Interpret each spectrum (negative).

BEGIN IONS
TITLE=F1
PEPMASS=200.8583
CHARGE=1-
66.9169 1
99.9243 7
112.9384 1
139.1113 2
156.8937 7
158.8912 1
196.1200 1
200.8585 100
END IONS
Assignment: Reads as inorganic or metal-containing ion. Eluted at 12.4 min. Collision energy 21.5.

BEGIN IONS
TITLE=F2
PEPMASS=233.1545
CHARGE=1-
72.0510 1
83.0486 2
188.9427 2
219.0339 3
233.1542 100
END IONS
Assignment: Best ion formula, uncertain: C15H21O2-. A better scan would help confirm this. Eluted at 12.4 min. Collision energy 21.5.

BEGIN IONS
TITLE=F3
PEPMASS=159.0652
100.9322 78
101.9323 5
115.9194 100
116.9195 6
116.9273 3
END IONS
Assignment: Reads as inorganic or metal-containing ion. The spectrum may be mixed. Eluted at 12.4 min. Collision energy 21.5.

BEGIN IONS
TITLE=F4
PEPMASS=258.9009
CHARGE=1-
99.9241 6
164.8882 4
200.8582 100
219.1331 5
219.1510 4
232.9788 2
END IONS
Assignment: Reads as inorganic or metal-containing ion. A better scan would help confirm this. Eluted at 12.4 min. Collision energy 21.5.

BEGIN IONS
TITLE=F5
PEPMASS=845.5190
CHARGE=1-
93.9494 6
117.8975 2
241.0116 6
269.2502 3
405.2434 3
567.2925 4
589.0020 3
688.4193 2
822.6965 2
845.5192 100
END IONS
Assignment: Likely the lipid PI 35:3 (C44H79O13P, [M-H]-). Eluted at 12.4 min. Collision energy 21.5.

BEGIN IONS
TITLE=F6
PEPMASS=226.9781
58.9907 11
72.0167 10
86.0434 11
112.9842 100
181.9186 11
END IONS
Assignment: Reads as inorganic or metal-containing ion. A better scan would help confirm this. Eluted at 12.4 min. Collision energy 21.5.

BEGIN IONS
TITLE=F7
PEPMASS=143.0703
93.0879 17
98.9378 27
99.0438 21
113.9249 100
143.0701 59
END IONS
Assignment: Reads as inorganic or metal-containing ion. A better scan would help confirm this. The spectrum may be mixed. Eluted at 12.4 min. Collision energy 21.5.

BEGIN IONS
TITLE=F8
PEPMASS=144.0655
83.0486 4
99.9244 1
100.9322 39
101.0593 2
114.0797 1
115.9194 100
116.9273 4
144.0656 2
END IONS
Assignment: Reads as inorganic or metal-containing ion. Eluted at 12.4 min. Collision energy 21.5.

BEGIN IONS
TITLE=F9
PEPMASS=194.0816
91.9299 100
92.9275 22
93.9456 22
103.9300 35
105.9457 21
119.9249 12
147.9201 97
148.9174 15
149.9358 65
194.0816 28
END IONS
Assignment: Reads as inorganic or metal-containing ion. The spectrum may be mixed. Eluted at 12.4 min. Collision energy 21.5.

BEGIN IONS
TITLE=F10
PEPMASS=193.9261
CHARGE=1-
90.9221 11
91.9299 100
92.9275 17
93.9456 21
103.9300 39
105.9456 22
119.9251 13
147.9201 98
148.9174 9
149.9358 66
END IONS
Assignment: Reads as inorganic or metal-containing ion. Eluted at 12.5 min. Collision energy 21.5.

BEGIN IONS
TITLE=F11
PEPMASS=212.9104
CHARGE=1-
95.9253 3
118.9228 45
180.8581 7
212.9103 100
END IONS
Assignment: Reads as inorganic or metal-containing ion. A better scan would help confirm this. Eluted at 12.5 min. Collision energy 21.5.

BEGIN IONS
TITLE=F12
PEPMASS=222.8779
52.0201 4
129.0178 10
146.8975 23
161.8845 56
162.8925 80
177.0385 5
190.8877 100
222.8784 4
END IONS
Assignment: Reads as inorganic or metal-containing ion. Eluted at 12.5 min. Collision energy 21.5.

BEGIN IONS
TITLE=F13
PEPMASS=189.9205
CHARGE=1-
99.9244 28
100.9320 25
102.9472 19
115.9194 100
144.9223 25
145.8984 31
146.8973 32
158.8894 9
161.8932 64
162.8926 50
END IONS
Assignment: Reads as inorganic or metal-containing ion. Eluted at 12.5 min. Collision energy 21.5.

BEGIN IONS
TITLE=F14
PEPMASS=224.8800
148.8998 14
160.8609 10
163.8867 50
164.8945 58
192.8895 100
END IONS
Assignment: Reads as inorganic or metal-containing ion. Eluted at 12.5 min. Collision energy 21.5.

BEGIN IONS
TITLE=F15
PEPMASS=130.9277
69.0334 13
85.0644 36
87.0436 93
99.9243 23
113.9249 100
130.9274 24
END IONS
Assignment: Reads as inorganic or metal-containing ion. A better scan would help confirm this. The spectrum may be mixed. Eluted at 12.5 min. Collision energy 21.5.

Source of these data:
Organism: Solanum lycopersicum
Instrument: Thermo Q Exactive Plus Orbitrap
Study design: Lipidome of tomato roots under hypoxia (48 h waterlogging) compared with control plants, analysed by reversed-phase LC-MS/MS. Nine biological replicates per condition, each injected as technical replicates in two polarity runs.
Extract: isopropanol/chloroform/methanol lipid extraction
Method: C30 reversed phase, negative mode
Strain: Moneymaker
Treatment: hypoxia (48 h waterlogging)
Material: roots
Dataset: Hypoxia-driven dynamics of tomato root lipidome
